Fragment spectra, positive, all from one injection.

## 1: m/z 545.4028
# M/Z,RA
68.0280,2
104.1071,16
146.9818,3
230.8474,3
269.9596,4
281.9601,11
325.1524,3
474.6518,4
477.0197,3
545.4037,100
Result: Ion formula C28H58NaO8+; adduct and structure open. Another ion of the same compound would help confirm this. Observed at 7.8 min.

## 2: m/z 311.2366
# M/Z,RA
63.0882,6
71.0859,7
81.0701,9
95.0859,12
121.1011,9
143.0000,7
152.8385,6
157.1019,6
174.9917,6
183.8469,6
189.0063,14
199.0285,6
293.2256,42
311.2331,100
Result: Mass differences fit H2O to 293.2256. Low-mass fragments fit 157.1019 C12H13+, 121.1011 C9H13+, 95.0859 C7H11+, 81.0701 C6H9+, 71.0859 C5H11+. No formula scored well. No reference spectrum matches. Observed at 7.8 min.

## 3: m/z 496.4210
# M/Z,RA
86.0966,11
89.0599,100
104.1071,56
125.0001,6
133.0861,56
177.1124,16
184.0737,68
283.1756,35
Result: Low-mass fragments fit 133.0861 C6H13O3+, 104.1071 C5H14NO+, 89.0599 C4H9O2+, 86.0966 C5H12N+. No formula scored well. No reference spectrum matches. Observed at 7.8 min.

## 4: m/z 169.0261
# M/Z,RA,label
57.0340,7,C3H5O+
113.0000,100,CH6O4P+
117.9597,20,
118.9676,7,
119.9574,6,
135.9703,7,
169.0263,23,C4H10O5P+ (precursor)
Result: Likely formula C4H9O5P ([M+H]+, ion C4H10O5P+). Likely class: Organic phosphoric acids and derivatives. A better scan would help confirm this. Confidence 0.84. Observed at 7.8 min.
Ranked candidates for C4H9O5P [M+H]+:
  methyl oxiran-2-ylmethyl hydrogen phosphate, COP(=O)(O)OCC1CO1 (12%)
  COP1(=O)OCC(O)CO1 (3%)
  other (85%)

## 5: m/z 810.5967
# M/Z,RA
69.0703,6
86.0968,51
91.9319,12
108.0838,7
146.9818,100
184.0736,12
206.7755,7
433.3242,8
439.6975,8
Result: Low-mass fragments fit 86.0968 C5H12N+, 69.0703 C5H9+. No formula scored well. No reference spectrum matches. Observed at 7.8 min.

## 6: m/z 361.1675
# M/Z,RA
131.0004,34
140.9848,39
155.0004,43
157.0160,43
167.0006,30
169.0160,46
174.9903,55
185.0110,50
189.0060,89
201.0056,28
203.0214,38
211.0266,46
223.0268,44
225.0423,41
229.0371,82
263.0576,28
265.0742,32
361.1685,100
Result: Likely metal adduct ion. Confidence 0.87. Observed at 7.8 min.

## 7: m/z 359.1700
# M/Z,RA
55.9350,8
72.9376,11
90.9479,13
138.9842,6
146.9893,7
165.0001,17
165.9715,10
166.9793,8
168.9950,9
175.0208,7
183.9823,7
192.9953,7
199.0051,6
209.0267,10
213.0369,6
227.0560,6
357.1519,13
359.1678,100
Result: Reads as iron adduct ion (FeC17H35O2S+). Confidence 0.68. Observed at 7.8 min.

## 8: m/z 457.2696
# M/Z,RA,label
60.0811,6,
85.0286,78,C4H5O2+
134.9821,13,CH5NaO4P+
191.0080,22,C4H9NaO5P+
333.3703,3,
363.2876,4,C21H40NaO3+
457.2710,100,C22H43NaO6P+ (precursor)
Result: Tentative composition C22H43NaO6P+. Confidence 0.53. Observed at 7.8 min.
Ranked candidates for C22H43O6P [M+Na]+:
  CCCCCCCCCCCCCCCCCC(=O)OCC1COP(=O)(OC)O1 (in silico) (10%)
  other (90%)

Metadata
Sample origin: Mus musculus
MS platform: Q Exactive
Preparation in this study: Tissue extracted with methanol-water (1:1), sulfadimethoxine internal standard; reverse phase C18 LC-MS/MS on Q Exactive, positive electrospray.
Material: colon
Extract: methanol-water (1:1)
Method: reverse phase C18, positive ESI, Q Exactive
Title: ABX 3D Mouse Plates 1-16
